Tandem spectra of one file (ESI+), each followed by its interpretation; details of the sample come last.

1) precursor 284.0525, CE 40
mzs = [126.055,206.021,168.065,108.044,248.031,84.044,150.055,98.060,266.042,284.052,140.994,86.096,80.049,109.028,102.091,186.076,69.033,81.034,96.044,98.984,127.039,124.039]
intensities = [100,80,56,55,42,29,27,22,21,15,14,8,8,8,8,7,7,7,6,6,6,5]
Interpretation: Ion formula probably C8H15NO8P+. (p = 0.76). tR 9.5 min.
Assigned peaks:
- 69.033: C4H5O+
- 80.049: C5H6N+
- 81.034: C5H5O+
- 84.044: C4H6NO+
- 86.096: C5H12N+ (C3H3O8P lost)
- 96.044: C5H6NO+ (C3H9O7P lost)
- 98.060: C5H8NO+ (C3H7O7P lost)
- 98.984: H4O4P+ (C8H11NO4 lost)
- 102.091: C5H12NO+ (C3H3O7P lost)
- 108.044: C6H6NO+ (C2H9O7P lost)
- 109.028: C6H5O2+ (C2H10NO6P lost)
- 124.039: C6H6NO2+ (C2H9O6P lost)
- 126.055: C6H8NO2+ (C2H7O6P lost)
- 127.039: C6H7O3+ (C2H8NO5P lost)
- 140.994: C2H6O5P+ (C6H9NO3 lost)
- 150.055: C8H8NO2+ (H7O6P lost)
- 186.076: C8H12NO4+ (H3PO4 lost)
- 206.021: C6H9NO5P+ (C2H6O3 lost)
- 248.031: C8H11NO6P+ (2 H2O lost)
- 266.042: C8H13NO7P+ (H2O lost)
- 284.052: C8H15NO8P+ precursor

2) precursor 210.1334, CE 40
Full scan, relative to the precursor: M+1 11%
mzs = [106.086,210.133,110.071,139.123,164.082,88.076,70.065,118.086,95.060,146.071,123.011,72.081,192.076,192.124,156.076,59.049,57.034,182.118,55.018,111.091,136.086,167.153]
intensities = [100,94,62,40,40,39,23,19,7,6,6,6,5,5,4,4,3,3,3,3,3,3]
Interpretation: Tentatively bis-tris, OCCN(CCO)C(CO)(CO)CO (C8H19NO5, [M+H]+). This spectrum alone may not be enough to confirm it. (p = 0.61). tR 9.5 min.
Assigned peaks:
- 70.065: C4H8N+ (C4H12O5 lost)
- 72.081: C4H10N+ (C4H10O5 lost)
- 88.076: C4H10NO+ (C4H10O4 lost)
- 106.086: C4H12NO2+ (C4H8O3 lost)
- 118.086: C5H12NO2+ (C3H8O3 lost)
- 192.124: C8H18NO4+ (H2O lost)
- 210.133: C8H20NO5+ precursor
Ranked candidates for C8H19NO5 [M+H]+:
- bis-tris, OCCN(CCO)C(CO)(CO)CO 61%
- other 39%

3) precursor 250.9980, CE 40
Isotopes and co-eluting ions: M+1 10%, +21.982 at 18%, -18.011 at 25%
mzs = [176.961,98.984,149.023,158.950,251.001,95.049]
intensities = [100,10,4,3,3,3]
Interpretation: Tentative formulas, best first: C6H9N2O5P2+ (78% of fragment height). If right, neutral C6H8N2O5P2, [M+H]+. tR 9.5 min.

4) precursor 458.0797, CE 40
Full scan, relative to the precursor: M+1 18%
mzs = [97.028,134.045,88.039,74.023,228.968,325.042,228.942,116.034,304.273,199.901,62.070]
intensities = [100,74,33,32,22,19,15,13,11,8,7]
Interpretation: Tentative formulas, best first: C13H21N3O13P+ (77% of fragment height). If right, neutral C13H20N3O13P, [M+H]+. If C13H21N3O13P+: peaks explained: 325.042 C9H14N2O9P+, 134.045 C4H8NO4+, 116.034 C4H6NO3+, 97.028 C5H5O2+, 88.039 C3H6NO2+, 74.023 C2H4NO2+. tR 9.5 min.

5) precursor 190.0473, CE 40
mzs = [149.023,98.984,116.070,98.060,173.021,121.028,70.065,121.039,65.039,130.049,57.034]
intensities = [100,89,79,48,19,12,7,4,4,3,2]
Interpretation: C8H9NNaO3+; most likely C8H9NO3 as [M+Na]+. No structure assigned. (p = 0.75) The spectrum may be mixed. tR 9.5 min.
Assigned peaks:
- 65.039: C5H5+ (C3H4NNaO3 lost)
- 70.065: C4H8N+ (C4HNaO3 lost)
- 98.060: C5H8NO+ (C3HNaO2 lost)
- 121.028: C7H5O2+ (CH4NNaO lost)
- 149.023: C8H5O3+ (H4NNa lost)
- 173.021: C8H6NaO3+ (NH3 lost)

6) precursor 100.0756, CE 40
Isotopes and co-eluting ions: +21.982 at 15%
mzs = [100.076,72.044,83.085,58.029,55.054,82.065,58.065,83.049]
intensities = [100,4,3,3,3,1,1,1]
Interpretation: C5H10NO+; most likely C5H9NO as [M+H]+. No structure assigned. (p = 0.86). tR 9.5 min.
Assigned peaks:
- 55.054: C4H7+ (CH3NO lost)
- 58.029: C2H4NO+ (C3H6 lost)
- 58.065: C3H8N+ (C2H2O lost)
- 72.044: C3H6NO+ (C2H4 lost)
- 82.065: C5H8N+ (H2O lost)
- 83.049: C5H7O+ (NH3 lost)
- 100.076: C5H10NO+ precursor

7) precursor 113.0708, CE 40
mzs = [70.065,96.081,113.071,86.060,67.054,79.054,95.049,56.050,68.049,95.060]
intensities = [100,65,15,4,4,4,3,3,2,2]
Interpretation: C5H9N2O+; most likely C5H8N2O as [M+H]+. No structure assigned. (p = 0.74) The spectrum may be mixed. tR 9.5 min.
Assigned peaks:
- 70.065: C4H8N+ (HNCO lost)
- 113.071: C5H9N2O+ precursor

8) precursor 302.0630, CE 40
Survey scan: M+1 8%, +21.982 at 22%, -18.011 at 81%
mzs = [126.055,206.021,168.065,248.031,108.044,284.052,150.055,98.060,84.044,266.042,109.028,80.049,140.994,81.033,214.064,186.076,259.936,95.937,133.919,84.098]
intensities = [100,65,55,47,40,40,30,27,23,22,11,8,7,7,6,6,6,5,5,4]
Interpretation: Tentatively N-Acetyl-D-Glucosamine 6-Phosphate, CC(=O)NC1C(O)OC(COP(=O)(O)O)C(O)C1O (C8H16NO9P, [M+H]+). (p = 0.57). tR 9.5 min.
Assigned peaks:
- 80.049: C5H6N+
- 81.033: C5H5O+
- 84.044: C4H6NO+
- 98.060: C5H8NO+
- 108.044: C6H6NO+ (C2H11O8P lost)
- 109.028: C6H5O2+ (C2H12NO7P lost)
- 126.055: C6H8NO2+ (C2H9O7P lost)
- 140.994: C2H6O5P+ (C6H11NO4 lost)
- 150.055: C8H8NO2+ (H9O7P lost)
- 206.021: C6H9NO5P+ (C2H8O4 lost)
- 248.031: C8H11NO6P+ (3 H2O lost)
- 266.042: C8H13NO7P+ (2 H2O lost)
- 284.052: C8H15NO8P+ (H2O lost)
Ranked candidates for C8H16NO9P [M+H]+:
- N-Acetyl-D-Glucosamine 6-Phosphate, CC(=O)NC1C(O)OC(COP(=O)(O)O)C(O)C1O 57%
- CC(=O)NC(C=O)C(O)C(O)C(O)COP(=O)(O)O 10%
- CC(=O)C1(O)OC(COP(=O)(O)O)C(O)C(O)C1N 4%
- other 29%

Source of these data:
MS platform: Thermo Q Exactive HF-X Orbitrap
Run type: pooled QC
Method: data-dependent MS/MS, positive mode
This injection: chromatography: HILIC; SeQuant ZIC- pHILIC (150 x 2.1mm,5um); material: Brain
Data set: Balancing brain metabolic states during sickness and recovery sleep
